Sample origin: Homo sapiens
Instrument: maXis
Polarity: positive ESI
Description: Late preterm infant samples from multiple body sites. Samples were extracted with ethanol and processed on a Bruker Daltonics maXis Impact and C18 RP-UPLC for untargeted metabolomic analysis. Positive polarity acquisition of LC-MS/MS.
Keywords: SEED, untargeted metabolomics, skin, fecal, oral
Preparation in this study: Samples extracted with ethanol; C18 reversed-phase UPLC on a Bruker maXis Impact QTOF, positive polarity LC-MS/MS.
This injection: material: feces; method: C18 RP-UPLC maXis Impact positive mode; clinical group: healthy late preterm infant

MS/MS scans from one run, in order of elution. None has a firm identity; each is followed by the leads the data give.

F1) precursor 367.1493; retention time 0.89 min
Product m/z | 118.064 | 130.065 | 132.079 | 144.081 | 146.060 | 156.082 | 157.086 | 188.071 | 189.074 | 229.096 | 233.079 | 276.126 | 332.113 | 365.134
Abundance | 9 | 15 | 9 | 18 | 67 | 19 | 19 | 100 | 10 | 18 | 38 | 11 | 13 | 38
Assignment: [M+H]+ of C17H22N2O7; best candidate, uncertain: 1-beta-D-Glucopyranosyl-L-tryptophan, NC(Cc1cn(C2OC(CO)C(O)C(O)C2O)c2ccccc12)C(=O)O.
Fragment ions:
  118.064 = C8H8N+
  130.065 = C9H8N+
  144.081 = C10H10N+
  146.060 = C9H8NO+
  156.082 = C11H10N+
  157.086 = C8H13O3+
  188.071 = C11H10NO2+
  229.096 = C13H13N2O2+
  233.079 = C13H13O4+
  332.113 = C17H18NO6+
Possible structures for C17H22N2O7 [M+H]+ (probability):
  0.68 1-beta-D-Glucopyranosyl-L-tryptophan, NC(Cc1cn(C2OC(CO)C(O)C(O)C2O)c2ccccc12)C(=O)O
  0.09 Tryptophan 2-C-mannoside, NC(Cc1c(C2OC(CO)C(O)C(O)C2O)[nH]c2ccccc12)C(=O)O
  0.23 other

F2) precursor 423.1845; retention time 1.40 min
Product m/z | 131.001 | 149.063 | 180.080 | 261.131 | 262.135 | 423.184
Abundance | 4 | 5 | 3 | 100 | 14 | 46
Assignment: Likely formula C17H28N4O7 ([M+Na]+, ion C17H28N4NaO7+). Another ion of the same compound would help confirm this.

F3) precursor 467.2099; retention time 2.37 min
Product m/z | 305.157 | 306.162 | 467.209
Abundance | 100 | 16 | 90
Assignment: Likely formula C18H36O12 ([M+Na]+, ion C18H36NaO12+).
Fragment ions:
  305.157 = C12H26NaO7+
  467.209 = precursor
Possible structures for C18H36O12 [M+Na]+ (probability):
  0.16 OCCOCCOCCOCCOCCOCCOC1OC(CO)C(O)C(O)C1O (in silico)
  0.84 other

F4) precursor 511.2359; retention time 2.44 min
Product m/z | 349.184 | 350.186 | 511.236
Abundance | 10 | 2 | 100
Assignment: Likely formula C20H40O13 ([M+Na]+, ion C20H40NaO13+). Likely class: Organooxygen compounds. Another ion of the same compound would help confirm this.
Fragment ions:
  349.184 = C14H30NaO8+
  511.236 = precursor

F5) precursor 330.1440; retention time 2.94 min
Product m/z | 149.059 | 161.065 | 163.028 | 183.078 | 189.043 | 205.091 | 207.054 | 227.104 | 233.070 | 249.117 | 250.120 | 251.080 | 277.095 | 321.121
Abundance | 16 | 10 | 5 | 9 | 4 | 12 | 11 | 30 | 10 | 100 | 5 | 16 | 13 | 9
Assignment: Probably not a sample metabolite as such: calcium adduct ion, CaC11H27N2O5Na+.

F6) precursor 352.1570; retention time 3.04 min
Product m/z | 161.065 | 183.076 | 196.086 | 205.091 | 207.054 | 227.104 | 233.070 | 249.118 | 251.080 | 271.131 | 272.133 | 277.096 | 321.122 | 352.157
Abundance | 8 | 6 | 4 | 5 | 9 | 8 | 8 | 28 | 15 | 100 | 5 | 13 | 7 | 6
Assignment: Probably not a sample metabolite as such: calcium adduct ion, CaC17H28O5+.

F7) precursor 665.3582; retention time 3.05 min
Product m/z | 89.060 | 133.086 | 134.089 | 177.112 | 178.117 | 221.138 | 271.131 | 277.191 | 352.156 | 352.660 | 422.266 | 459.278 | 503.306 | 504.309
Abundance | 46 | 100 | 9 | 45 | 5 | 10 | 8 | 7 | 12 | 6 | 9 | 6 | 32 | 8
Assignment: Likely formula C28H56O17 ([M+H]+, ion C28H57O17+).
Fragment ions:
  89.060 = C4H9O2+
  133.086 = C6H13O3+
  177.112 = C8H17O4+
  221.138 = C10H21O5+
  271.131 = C17H19O3+
  459.278 = C20H43O11+
  503.306 = C22H47O12+
Possible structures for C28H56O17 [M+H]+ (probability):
  0.15 OCCOCCOCCOCCOCCOCCOCCOCCOCCOCCOCCOC1OC(CO)C(O)C(O)C1O (in silico)
  0.85 other

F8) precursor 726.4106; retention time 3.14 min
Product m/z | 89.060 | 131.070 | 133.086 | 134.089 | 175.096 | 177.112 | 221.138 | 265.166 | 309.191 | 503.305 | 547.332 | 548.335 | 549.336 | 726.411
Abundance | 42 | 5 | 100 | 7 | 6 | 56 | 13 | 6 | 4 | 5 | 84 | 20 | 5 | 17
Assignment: Likely formula C30H60O18 ([M+NH4]+, ion C30H64NO18+). Likely class: Organooxygen compounds.
Fragment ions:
  89.060 = C4H9O2+
  131.070 = C6H11O3+
  133.086 = C6H13O3+
  175.096 = C8H15O4+
  177.112 = C8H17O4+
  221.138 = C10H21O5+
  265.166 = C12H25O6+
  503.305 = C22H47O12+
  547.332 = C24H51O13+
  726.411 = precursor
Possible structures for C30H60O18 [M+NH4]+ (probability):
  0.22 OCCOCCOCCOCCOCCOCCOCCOCCOCCOCCOCCOCCOC1OC(CO)C(O)C(O)C1O (in silico)
  0.78 other

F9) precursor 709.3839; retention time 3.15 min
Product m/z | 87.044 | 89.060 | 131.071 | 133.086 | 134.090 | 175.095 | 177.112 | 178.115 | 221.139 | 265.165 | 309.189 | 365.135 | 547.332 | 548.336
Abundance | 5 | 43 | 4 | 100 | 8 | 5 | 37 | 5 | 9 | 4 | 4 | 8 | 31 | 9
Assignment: Likely formula C30H60O18 ([M+H]+, ion C30H61O18+). Likely class: Organooxygen compounds.
Fragment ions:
  87.044 = C4H7O2+
  89.060 = C4H9O2+
  131.071 = C6H11O3+
  133.086 = C6H13O3+
  175.095 = C8H15O4+
  177.112 = C8H17O4+
  221.139 = C10H21O5+
  265.165 = C12H25O6+
  365.135 = C22H21O5+
  547.332 = C24H51O13+
Possible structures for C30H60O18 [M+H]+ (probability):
  0.14 OCCOCCOCCOCCOCCOCCOCCOCCOCCOCCOCCOCCOC1OC(CO)C(O)C(O)C1O (in silico)
  0.86 other

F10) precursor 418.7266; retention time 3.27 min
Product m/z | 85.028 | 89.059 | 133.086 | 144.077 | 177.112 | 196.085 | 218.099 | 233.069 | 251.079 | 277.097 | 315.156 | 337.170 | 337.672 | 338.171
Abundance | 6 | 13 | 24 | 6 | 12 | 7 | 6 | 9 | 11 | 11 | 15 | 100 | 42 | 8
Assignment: By mass alone: 89.059 C4H9O2+.

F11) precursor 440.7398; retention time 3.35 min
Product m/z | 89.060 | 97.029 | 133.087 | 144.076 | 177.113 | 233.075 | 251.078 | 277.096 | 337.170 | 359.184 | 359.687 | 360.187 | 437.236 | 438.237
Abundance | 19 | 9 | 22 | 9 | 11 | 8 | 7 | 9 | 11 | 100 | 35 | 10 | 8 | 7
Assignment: By mass alone: 144.076 C5H10N3O2+, 133.087 C6H13O3+, 89.060 C4H9O2+.

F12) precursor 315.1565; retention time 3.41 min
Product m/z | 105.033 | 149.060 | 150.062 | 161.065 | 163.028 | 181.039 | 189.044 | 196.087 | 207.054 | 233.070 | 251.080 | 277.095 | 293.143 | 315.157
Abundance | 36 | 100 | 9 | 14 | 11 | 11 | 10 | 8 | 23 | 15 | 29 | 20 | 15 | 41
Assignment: Ion formula probably C17H24NaO4+.

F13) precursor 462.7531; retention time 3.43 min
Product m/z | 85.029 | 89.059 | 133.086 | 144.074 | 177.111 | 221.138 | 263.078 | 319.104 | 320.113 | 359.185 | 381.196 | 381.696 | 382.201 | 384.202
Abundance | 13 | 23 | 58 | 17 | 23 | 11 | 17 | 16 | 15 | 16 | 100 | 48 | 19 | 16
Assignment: By mass alone: 89.059 C4H9O2+, 85.029 C4H5O2+.

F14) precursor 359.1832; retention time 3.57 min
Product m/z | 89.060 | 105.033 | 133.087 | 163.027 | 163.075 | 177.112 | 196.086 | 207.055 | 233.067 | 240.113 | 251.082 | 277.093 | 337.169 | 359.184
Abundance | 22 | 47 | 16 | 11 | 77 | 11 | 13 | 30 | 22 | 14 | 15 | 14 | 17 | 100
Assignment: By mass alone: 133.087 C6H13O3+, 89.060 C4H9O2+.

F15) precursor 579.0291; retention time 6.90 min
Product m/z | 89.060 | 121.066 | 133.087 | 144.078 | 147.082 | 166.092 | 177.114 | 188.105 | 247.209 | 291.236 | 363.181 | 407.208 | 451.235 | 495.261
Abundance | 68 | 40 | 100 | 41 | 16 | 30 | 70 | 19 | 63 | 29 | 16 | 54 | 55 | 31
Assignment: By mass alone: 121.066 C8H9O+, 89.060 C4H9O2+.

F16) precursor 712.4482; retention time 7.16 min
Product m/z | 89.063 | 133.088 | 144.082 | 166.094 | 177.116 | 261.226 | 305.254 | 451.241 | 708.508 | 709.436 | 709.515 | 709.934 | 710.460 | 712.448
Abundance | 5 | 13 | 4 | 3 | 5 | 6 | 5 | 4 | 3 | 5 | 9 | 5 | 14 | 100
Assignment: By mass alone: 144.082 C10H10N+.
